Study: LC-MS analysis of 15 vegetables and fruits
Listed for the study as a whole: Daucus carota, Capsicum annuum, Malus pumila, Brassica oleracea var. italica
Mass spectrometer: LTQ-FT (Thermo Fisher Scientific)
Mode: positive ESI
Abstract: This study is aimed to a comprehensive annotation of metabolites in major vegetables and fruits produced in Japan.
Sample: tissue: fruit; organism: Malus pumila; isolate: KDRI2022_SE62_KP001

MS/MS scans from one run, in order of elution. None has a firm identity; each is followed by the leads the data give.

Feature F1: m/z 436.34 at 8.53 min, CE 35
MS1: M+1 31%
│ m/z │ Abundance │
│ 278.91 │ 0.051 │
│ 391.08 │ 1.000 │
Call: Ion formula probably C26H46NO4+. This spectrum alone may not be enough to confirm it.

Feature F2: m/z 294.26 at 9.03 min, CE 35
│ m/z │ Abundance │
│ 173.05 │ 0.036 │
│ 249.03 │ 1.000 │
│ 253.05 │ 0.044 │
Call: Ion formula probably C15H36NO4+. This spectrum alone may not be enough to confirm it.

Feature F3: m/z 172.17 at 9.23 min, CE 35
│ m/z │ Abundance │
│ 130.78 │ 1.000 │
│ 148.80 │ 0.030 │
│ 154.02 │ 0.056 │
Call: Ion formula probably C10H22NO+. This spectrum alone may not be enough to confirm it.

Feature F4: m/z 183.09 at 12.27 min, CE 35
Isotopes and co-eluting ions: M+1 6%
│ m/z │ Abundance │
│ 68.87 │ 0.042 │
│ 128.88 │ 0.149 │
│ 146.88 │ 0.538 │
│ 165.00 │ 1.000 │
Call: Ion formula probably C6H15O6+. This spectrum alone may not be enough to confirm it.

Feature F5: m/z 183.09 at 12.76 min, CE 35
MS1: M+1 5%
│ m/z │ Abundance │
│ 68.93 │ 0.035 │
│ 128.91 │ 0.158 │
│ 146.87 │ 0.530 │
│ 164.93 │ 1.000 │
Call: Ion formula probably C6H15O6+. This spectrum alone may not be enough to confirm it.

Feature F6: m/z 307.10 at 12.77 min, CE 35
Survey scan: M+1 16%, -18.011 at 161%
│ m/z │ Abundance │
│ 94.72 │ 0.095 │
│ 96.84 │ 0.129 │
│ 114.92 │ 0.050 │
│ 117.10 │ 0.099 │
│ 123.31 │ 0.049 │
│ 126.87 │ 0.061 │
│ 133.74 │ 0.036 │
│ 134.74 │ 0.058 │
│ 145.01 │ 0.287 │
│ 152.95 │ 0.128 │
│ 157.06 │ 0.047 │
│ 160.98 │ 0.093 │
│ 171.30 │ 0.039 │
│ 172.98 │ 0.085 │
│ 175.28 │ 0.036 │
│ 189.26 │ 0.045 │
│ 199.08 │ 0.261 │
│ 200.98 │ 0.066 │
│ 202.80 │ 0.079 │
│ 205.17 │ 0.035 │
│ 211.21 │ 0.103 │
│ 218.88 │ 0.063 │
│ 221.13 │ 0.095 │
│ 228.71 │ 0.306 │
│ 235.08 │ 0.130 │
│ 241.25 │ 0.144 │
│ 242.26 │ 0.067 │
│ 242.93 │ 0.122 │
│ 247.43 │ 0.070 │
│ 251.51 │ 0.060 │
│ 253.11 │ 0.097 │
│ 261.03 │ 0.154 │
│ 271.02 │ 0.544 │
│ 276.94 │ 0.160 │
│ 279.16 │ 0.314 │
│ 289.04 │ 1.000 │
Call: Ion formula probably C12H19O9+. This spectrum alone may not be enough to confirm it.

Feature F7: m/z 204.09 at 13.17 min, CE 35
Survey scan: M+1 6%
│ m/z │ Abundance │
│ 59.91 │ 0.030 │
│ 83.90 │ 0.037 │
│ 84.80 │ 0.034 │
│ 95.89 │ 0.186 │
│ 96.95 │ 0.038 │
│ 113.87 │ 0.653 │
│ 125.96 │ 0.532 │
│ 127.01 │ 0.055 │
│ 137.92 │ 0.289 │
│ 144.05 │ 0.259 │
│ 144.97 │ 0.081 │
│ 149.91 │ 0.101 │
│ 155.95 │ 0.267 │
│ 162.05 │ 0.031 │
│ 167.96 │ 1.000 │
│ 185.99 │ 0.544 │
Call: Ion formula probably C8H14NO5+. This spectrum alone may not be enough to confirm it.

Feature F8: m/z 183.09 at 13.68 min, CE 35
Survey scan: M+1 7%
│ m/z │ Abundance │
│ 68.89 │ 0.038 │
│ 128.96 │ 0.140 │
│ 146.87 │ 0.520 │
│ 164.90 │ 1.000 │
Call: Ion formula probably C6H15O6+. This spectrum alone may not be enough to confirm it.

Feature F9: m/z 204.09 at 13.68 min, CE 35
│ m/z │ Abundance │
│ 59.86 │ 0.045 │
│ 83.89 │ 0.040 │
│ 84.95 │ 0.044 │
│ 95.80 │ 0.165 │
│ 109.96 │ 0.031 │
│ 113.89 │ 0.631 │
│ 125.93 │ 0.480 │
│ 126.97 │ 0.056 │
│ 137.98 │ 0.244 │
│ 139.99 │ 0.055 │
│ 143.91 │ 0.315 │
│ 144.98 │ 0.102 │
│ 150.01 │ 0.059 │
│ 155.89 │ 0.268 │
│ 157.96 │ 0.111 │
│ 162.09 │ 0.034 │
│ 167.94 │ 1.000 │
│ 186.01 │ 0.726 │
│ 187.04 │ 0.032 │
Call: Ion formula probably C8H14NO5+. This spectrum alone may not be enough to confirm it.

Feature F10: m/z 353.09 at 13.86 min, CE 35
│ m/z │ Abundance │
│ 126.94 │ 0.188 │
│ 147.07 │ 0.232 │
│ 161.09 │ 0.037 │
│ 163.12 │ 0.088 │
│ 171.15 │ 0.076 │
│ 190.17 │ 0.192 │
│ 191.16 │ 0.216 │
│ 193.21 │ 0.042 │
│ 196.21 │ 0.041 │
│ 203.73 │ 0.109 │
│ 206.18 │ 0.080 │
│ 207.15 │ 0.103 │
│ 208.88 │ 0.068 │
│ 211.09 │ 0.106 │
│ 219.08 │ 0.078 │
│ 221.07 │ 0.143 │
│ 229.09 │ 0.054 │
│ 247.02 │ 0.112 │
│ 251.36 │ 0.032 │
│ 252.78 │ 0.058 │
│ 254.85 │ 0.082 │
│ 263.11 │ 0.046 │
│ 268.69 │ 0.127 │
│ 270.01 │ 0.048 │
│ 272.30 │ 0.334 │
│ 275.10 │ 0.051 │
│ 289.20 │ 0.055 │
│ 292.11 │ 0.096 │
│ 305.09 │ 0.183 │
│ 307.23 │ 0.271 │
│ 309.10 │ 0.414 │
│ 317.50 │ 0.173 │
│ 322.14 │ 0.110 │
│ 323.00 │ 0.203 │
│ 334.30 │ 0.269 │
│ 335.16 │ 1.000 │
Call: Ion formula probably C14H18NaO9+. This spectrum alone may not be enough to confirm it.

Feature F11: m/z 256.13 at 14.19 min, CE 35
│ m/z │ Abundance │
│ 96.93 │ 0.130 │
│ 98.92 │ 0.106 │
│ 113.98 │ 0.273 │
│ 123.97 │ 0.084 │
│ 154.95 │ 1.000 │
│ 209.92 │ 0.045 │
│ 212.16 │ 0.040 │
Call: Ion formula probably C11H18N3O4+. This spectrum alone may not be enough to confirm it.

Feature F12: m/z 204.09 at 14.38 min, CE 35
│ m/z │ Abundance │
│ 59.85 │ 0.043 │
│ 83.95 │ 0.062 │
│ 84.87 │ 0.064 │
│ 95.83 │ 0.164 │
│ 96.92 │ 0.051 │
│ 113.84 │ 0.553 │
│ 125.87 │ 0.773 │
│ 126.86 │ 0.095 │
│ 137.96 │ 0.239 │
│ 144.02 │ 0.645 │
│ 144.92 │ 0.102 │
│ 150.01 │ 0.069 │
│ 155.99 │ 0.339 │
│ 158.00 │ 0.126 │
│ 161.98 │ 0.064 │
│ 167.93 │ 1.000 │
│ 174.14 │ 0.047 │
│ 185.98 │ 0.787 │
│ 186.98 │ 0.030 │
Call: Ion formula probably C8H14NO5+. This spectrum alone may not be enough to confirm it.

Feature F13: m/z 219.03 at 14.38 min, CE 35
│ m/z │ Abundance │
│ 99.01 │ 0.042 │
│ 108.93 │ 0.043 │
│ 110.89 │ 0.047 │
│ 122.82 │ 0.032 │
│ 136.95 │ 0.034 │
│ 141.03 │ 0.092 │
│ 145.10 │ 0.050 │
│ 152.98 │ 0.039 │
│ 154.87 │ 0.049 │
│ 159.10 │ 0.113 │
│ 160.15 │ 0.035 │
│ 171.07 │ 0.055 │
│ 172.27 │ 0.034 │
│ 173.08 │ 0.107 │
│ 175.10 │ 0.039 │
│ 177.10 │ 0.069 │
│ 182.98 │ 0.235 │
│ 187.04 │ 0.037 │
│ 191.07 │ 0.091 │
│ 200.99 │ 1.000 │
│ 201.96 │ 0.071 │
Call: Ion formula probably C9H8NaO5+. This spectrum alone may not be enough to confirm it.

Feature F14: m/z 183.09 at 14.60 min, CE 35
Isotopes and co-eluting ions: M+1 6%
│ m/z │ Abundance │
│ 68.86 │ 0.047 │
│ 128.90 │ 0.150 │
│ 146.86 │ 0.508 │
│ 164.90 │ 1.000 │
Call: Ion formula probably C6H15O6+. This spectrum alone may not be enough to confirm it.

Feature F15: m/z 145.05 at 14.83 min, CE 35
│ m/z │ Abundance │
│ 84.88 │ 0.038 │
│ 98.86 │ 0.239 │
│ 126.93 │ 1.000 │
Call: Ion formula probably C6H9O4+. This spectrum alone may not be enough to confirm it.
